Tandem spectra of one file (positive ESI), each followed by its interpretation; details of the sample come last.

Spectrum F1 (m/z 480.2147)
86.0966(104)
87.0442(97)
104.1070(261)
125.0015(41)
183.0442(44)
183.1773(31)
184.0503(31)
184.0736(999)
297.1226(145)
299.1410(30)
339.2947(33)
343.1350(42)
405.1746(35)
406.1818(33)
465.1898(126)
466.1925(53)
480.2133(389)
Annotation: By mass alone: 104.1070 C5H14NO+, 87.0442 C4H7O2+, 86.0966 C5H12N+. Commonly read as 104.1070 (choline), though other structures fit. No formula scored well. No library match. Eluted at 298 s.

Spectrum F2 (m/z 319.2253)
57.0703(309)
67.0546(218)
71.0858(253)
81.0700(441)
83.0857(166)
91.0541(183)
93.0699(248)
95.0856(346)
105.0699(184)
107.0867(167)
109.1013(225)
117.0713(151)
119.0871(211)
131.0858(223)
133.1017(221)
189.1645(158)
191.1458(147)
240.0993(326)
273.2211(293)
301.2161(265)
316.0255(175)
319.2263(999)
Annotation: Losses from the precursor: H2O to 301.2161, CH2O2 to 273.2211. By mass alone: 133.1017 C10H13+, 131.0858 C10H11+, 109.1013 C8H13+, 107.0867 C8H11+, 105.0699 C8H9+, 95.0856 C7H11+, 93.0699 C7H9+, 91.0541 C7H7+, 83.0857 C6H11+, 81.0700 C6H9+, 71.0858 C5H11+, 67.0546 C5H7+, 57.0703 C4H9+. Commonly read as 91.0541 (benzyl or tropylium), though other structures fit. No formula scored well. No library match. Eluted at 310 s.

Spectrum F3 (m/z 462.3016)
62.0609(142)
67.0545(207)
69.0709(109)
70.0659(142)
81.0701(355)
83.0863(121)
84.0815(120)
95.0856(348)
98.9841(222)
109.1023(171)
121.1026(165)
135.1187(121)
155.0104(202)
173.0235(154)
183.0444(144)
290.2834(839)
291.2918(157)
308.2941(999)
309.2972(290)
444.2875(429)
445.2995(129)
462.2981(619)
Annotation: Likely the lipid LPE O-18:3 (C23H44NO6P, [M+H]+). Eluted at 311 s.
Annotated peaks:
62.0609: C2H8NO+
67.0545: C5H7+
69.0709: C5H9+
70.0659: C4H8N+
81.0701: C6H9+
83.0863: C6H11+
84.0815: C5H10N+
95.0856: C7H11+
98.9841: H4O4P+
109.1023: C8H13+
155.0104: C3H8O5P+
183.0444: C12H7O2+
290.2834: C20H36N+
308.2941: C20H38NO+
444.2875: C23H43NO5P+ loss of H2O
462.2981: C23H45NO6P+ precursor

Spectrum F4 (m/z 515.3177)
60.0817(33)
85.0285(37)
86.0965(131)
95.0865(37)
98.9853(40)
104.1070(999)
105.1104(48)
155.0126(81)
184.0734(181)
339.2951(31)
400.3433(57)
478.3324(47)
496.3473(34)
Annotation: By mass alone: 104.1070 C5H14NO+, 86.0965 C5H12N+. Commonly read as 104.1070 (choline), though other structures fit. No formula scored well. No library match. Eluted at 314 s.

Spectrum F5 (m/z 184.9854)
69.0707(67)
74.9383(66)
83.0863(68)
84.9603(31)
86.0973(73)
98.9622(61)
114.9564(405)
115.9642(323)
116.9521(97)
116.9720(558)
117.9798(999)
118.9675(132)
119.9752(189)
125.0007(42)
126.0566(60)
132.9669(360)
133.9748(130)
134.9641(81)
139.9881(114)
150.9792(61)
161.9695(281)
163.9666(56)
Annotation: Reads as inorganic or metal-containing ion. Eluted at 314 s.

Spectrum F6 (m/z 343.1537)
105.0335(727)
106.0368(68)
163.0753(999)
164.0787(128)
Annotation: [M+H]+ of C20H22O5; best candidate, uncertain: Di(propylene glycol) dibenzoate, CC(COCC(C)OC(=O)c1ccccc1)OC(=O)c1ccccc1. Eluted at 321 s.
Ranked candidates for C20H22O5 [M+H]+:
0.60 Di(propylene glycol) dibenzoate, CC(COCC(C)OC(=O)c1ccccc1)OC(=O)c1ccccc1
0.11 2-(2-benzoyloxypropoxy)propyl benzoate, CC(COC(=O)c1ccccc1)OCC(C)OC(=O)c1ccccc1
0.10 3-(3-benzoyloxypropoxy)propyl benzoate, O=C(OCCCOCCCOC(=O)c1ccccc1)c1ccccc1
0.09 2-(1-benzoyloxypropan-2-yloxy)propyl benzoate, CC(COC(=O)c1ccccc1)OC(C)COC(=O)c1ccccc1
0.10 something else
Annotated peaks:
105.0335: C7H5O+
163.0753: C10H11O2+

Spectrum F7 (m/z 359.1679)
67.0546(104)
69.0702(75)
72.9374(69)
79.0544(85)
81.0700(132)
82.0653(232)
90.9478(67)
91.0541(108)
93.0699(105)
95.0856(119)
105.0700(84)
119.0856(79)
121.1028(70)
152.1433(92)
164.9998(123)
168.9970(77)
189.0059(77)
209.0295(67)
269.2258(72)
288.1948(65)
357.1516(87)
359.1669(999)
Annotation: By mass alone: 152.1433 C10H18N+, 119.0856 C9H11+, 105.0700 C8H9+, 95.0856 C7H11+, 93.0699 C7H9+, 91.0541 C7H7+, 82.0653 C5H8N+, 81.0700 C6H9+, 79.0544 C6H7+, 69.0702 C5H9+, 67.0546 C5H7+. Commonly read as 91.0541 (benzyl or tropylium), though other structures fit. No formula scored well. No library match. Eluted at 342 s.

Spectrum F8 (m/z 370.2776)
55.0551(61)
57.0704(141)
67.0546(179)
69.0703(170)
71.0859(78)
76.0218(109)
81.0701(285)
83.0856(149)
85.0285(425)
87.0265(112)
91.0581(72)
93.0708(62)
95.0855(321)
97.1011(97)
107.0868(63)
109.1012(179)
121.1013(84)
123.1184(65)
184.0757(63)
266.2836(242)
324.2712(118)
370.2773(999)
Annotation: Losses from the precursor: CH2O2 to 324.2712. Formula candidates: C21H40NO2S+, score 0.84. The first would be C21H39NO2S as [M+H]+. If C21H40NO2S+: assigned ions: 324.2712 C20H38NS+, 266.2836 C18H36N+, 121.1013 C9H13+, 109.1012 C8H13+, 107.0868 C8H11+, 97.1011 C7H13+, 95.0855 C7H11+, 93.0708 C7H9+, 91.0581 C4H11S+, 87.0265 C4H7S+, 85.0285 C4H5O2+, 83.0856 C6H11+, 81.0701 C6H9+, 76.0218 C2H6NS+, 71.0859 C5H11+, 69.0703 C5H9+, 67.0546 C5H7+, 57.0704 C4H9+, 55.0551 C4H7+. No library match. Eluted at 344 s.

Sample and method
Source: Mus musculus
Acquired on: Q-Exactive
Preparation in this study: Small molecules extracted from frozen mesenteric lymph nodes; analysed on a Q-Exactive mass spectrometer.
Genotype: LDLR knockout
Time: 6 weeks
Latitude and longitude as deposited: 32.84 N, 117.26 W
Material: mesenteric lymph node
Treatment: IHH exposure in chamber
Medium: high-fat diet
Data set: Mouse Mesenteric Lymph Node Metabolites
